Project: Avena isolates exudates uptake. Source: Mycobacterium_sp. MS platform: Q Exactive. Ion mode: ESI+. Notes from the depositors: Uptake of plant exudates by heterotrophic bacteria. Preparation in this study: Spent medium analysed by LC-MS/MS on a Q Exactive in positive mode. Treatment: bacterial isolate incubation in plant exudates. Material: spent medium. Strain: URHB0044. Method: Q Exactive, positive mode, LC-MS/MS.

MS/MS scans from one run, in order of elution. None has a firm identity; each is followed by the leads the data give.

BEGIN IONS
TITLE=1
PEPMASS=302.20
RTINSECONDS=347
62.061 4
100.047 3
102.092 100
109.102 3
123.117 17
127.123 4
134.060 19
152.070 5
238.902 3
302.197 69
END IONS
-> By mass alone: 123.117 C9H15+, 102.092 C5H12NO+. No formula scored well. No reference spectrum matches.

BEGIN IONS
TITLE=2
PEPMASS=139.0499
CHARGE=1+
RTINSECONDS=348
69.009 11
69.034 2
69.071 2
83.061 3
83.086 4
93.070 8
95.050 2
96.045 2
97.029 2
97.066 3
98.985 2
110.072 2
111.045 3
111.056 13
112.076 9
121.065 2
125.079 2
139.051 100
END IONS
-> By mass alone: 111.056 C5H7N2O+, 111.045 C6H7O2+, 95.050 C6H7O+, 83.061 C4H7N2+, 69.009 C2HN2O+. No formula scored well. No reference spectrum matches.

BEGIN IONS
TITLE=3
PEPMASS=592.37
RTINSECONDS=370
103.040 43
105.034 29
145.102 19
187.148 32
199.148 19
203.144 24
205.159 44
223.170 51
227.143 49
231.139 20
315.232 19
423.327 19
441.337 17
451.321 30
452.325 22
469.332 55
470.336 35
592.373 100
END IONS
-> By mass alone: 145.102 C11H13+, 103.040 C4H7O3+. No formula scored well. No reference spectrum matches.

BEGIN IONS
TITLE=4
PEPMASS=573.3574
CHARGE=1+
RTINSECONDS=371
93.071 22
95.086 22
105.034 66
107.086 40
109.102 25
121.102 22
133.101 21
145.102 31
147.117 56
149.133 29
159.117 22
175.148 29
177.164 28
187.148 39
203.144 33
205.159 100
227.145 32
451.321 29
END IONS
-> By mass alone: 149.133 C11H17+, 147.117 C11H15+, 145.102 C11H13+, 109.102 C8H13+, 107.086 C8H11+. No formula scored well. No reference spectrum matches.

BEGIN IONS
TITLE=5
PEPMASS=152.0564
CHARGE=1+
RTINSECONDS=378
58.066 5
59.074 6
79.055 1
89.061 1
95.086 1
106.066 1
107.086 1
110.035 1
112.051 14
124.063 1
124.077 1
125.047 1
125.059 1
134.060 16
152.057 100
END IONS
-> No formula scored well. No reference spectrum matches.

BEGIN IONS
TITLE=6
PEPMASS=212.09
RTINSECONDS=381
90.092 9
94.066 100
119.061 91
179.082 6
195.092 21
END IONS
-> By mass alone: 119.061 C7H7N2+, 90.092 C4H12NO+. No formula scored well. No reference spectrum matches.

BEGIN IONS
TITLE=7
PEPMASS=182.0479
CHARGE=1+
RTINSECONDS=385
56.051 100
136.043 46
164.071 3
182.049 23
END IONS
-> By mass alone: 56.051 C3H6N+. No formula scored well. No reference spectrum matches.

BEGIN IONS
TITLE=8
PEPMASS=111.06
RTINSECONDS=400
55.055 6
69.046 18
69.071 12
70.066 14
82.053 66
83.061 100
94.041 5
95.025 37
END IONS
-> No formula scored well. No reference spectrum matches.

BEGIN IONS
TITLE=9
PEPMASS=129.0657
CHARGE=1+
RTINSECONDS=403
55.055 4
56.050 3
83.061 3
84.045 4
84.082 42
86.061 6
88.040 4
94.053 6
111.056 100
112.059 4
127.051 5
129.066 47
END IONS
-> By mass alone: 127.051 C5H7N2O2+, 111.056 C5H7N2O+, 86.061 C4H8NO+. No formula scored well. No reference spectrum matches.

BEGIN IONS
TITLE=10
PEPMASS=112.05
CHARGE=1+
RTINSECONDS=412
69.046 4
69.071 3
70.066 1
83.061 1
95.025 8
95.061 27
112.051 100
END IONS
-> By mass alone: 69.046 C3H5N2+. No formula scored well. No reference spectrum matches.

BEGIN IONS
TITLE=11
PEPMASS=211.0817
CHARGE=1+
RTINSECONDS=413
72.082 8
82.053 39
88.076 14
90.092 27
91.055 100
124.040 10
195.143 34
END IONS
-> By mass alone: 90.092 C4H12NO+, 88.076 C4H10NO+, 72.082 C4H10N+. No formula scored well. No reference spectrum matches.

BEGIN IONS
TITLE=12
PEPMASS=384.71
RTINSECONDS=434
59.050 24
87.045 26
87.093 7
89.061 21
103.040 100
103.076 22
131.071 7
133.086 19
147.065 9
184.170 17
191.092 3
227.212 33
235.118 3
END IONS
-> By mass alone: 103.076 C5H11O2+, 103.040 C4H7O3+, 89.061 C4H9O2+, 87.045 C4H7O2+, 59.050 C3H7O+. No formula scored well. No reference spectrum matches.

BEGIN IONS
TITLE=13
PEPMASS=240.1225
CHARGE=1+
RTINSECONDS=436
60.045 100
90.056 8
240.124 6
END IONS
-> By mass alone: 90.056 C3H8NO2+, 60.045 C2H6NO+. No formula scored well. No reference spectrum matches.

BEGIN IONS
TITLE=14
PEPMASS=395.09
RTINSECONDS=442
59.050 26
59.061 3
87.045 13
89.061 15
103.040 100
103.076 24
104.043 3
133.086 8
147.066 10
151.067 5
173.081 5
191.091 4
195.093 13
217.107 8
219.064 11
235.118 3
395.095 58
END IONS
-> By mass alone: 103.076 C5H11O2+, 103.040 C4H7O3+, 89.061 C4H9O2+, 87.045 C4H7O2+, 59.050 C3H7O+. No formula scored well. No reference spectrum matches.

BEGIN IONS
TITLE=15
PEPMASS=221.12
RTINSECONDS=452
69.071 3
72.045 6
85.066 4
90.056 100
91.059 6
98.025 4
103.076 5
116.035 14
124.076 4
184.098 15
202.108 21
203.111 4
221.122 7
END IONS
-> Likely pantothenic acid, CC(C)(CO)C(O)C(=O)NCCC(=O)O (C9H17NO5, [M+H]+). The selected precursor is its M+1 isotope peak. (p = 0.78)

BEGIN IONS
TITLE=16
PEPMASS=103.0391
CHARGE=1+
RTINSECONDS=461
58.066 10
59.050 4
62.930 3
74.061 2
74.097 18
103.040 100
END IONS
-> By mass alone: 59.050 C3H7O+. No formula scored well. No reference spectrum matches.

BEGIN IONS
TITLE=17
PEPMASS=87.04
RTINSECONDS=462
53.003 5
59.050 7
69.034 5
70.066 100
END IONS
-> No formula scored well. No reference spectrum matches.

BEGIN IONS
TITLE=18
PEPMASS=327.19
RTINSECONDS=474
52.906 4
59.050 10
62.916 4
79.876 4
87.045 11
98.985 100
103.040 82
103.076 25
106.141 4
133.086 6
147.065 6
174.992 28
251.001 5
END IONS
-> By mass alone: 103.076 C5H11O2+, 103.040 C4H7O3+, 87.045 C4H7O2+, 59.050 C3H7O+. No formula scored well. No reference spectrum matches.

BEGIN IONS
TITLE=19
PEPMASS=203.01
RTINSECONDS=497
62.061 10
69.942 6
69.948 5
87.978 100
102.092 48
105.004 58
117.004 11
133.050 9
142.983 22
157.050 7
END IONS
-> No formula scored well. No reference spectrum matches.

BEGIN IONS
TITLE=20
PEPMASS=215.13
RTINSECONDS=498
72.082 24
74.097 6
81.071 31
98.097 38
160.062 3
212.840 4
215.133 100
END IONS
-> By mass alone: 98.097 C6H12N+, 81.071 C6H9+, 74.097 C4H12N+, 72.082 C4H10N+. No formula scored well. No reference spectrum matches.

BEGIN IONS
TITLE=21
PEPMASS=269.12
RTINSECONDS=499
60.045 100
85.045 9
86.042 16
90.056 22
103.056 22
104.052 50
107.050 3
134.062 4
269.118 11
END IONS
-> By mass alone: 60.045 C2H6NO+. No formula scored well. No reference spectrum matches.

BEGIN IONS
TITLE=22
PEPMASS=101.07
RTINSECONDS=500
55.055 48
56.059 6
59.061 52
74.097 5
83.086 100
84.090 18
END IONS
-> By mass alone: 59.061 C2H7N2+. No formula scored well. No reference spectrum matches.

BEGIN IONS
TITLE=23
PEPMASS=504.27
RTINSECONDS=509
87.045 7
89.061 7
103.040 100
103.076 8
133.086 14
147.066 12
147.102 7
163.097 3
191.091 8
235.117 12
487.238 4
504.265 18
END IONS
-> By mass alone: 103.076 C5H11O2+, 103.040 C4H7O3+, 89.061 C4H9O2+, 87.045 C4H7O2+. No formula scored well. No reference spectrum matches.

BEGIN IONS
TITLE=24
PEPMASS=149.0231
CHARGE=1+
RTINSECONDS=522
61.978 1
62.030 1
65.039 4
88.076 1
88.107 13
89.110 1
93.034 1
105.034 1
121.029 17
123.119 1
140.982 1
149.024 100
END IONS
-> By mass alone: 93.034 C6H5O+, 65.039 C5H5+. No formula scored well. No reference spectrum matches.

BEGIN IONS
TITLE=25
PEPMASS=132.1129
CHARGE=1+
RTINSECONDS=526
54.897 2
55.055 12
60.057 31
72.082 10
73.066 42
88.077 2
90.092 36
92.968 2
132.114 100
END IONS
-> By mass alone: 90.092 C4H12NO+, 88.077 C4H10NO+, 73.066 C4H9O+, 72.082 C4H10N+, 55.055 C4H7+. No formula scored well. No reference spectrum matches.
